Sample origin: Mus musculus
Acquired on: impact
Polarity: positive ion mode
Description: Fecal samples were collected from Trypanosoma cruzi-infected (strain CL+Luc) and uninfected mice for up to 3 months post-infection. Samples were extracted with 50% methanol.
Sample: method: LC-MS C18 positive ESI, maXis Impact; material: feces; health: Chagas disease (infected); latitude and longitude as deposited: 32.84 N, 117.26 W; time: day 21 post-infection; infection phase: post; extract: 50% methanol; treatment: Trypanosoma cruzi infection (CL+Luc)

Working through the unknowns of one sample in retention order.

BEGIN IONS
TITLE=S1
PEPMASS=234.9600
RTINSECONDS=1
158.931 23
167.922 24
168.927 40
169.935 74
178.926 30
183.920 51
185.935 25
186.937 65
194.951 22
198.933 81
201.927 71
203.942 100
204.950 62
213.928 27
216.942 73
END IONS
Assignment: Likely inorganic or metal-containing ion. Estimated probability 0.80.

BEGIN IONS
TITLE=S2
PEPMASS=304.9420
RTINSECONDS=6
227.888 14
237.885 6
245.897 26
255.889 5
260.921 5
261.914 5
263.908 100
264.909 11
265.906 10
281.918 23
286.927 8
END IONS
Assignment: Likely inorganic or metal-containing ion. Estimated probability 0.80.

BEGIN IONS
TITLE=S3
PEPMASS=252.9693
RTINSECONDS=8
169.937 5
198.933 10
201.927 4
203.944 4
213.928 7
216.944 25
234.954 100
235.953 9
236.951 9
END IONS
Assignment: Likely inorganic or metal-containing ion. Estimated probability 0.80.

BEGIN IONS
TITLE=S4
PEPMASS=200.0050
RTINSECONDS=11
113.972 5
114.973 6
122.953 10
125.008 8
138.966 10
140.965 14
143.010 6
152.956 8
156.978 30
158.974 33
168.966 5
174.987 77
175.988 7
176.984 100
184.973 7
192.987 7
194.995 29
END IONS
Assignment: Likely inorganic or metal-containing ion. Estimated probability 0.80.

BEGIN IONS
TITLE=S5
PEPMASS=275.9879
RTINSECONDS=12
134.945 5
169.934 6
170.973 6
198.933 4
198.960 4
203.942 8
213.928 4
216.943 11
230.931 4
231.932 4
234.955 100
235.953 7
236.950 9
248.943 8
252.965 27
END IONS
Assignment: Likely inorganic or metal-containing ion. Estimated probability 0.80.

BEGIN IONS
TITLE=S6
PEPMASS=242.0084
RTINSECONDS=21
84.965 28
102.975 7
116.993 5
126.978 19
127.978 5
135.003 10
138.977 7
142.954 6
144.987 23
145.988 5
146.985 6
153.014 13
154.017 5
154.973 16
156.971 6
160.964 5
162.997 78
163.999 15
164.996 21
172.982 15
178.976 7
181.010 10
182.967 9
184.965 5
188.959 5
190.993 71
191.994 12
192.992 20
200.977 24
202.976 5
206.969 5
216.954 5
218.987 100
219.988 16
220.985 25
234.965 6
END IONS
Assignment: Likely inorganic or metal-containing ion. Estimated probability 0.80.

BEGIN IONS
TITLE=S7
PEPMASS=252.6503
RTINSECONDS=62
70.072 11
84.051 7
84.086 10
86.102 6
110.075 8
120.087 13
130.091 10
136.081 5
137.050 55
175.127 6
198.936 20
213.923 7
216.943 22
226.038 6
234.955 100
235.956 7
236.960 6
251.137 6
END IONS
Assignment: Likely inorganic or metal-containing ion. A better scan would help confirm this. Estimated probability 0.78.

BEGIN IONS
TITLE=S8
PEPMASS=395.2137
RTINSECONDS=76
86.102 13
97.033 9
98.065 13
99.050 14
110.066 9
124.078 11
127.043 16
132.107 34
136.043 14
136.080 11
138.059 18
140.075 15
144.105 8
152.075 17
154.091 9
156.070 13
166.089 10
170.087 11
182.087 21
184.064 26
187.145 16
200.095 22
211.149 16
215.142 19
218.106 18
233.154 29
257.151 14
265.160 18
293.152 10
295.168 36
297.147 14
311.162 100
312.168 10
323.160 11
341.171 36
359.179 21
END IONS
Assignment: Reads as calcium adduct ion (CaC15H37N3O4S+). Estimated probability 0.63.

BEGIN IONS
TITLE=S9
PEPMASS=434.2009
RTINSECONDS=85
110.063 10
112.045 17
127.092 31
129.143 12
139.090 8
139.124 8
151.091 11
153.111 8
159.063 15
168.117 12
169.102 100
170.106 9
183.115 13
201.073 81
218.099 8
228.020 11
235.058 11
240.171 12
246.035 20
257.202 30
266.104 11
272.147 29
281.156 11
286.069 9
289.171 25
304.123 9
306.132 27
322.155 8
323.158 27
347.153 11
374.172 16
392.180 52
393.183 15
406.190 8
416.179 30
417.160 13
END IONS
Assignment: Neutral losses: C6H10O5 to 272.147.

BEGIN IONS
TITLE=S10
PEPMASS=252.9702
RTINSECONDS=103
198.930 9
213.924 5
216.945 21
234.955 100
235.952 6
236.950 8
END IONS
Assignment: Likely inorganic or metal-containing ion. Estimated probability 0.80.

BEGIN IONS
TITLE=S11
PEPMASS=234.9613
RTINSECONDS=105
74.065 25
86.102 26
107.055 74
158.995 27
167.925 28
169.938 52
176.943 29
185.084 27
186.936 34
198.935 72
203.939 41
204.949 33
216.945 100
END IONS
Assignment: Likely inorganic or metal-containing ion. Estimated probability 0.80.

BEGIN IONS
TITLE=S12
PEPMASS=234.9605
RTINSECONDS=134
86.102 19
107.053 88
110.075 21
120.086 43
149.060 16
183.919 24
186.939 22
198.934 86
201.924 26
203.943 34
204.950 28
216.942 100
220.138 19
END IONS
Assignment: Likely inorganic or metal-containing ion. Estimated probability 0.80.

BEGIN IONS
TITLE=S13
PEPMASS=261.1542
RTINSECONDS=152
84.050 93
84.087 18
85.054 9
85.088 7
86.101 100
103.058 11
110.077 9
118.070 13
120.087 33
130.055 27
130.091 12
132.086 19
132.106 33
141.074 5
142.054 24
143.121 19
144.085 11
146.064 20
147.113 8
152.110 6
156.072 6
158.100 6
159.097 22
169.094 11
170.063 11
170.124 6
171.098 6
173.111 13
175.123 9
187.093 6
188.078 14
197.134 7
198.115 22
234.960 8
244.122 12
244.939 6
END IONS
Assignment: Ion formula probably C10H21N4O4+. This spectrum alone may not be enough to confirm it. Some main peaks are unassigned, so the spectrum may be mixed.

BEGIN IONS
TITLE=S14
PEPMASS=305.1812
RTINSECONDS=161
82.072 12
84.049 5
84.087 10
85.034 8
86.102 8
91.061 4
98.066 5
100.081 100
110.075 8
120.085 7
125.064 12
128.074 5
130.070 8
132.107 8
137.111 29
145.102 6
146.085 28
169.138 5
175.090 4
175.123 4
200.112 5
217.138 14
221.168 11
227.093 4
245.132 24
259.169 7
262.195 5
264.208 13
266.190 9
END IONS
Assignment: Ion formula probably C14H26NO6+. What was isolated is the M+1 isotope of that ion.

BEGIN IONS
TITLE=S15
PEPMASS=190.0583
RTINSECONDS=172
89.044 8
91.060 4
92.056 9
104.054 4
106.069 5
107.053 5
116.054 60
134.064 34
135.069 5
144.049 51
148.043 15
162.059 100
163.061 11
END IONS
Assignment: Reads as aluminium adduct ion (AlC10H11O2+). Estimated probability 0.58.

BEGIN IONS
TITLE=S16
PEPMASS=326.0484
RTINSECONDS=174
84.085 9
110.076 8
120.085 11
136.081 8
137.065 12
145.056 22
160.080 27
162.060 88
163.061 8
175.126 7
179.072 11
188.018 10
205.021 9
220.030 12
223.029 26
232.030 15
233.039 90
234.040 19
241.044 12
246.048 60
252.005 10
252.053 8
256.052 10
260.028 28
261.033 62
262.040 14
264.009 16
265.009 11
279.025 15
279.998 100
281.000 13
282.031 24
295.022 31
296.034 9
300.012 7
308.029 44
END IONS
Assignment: Not annotated.
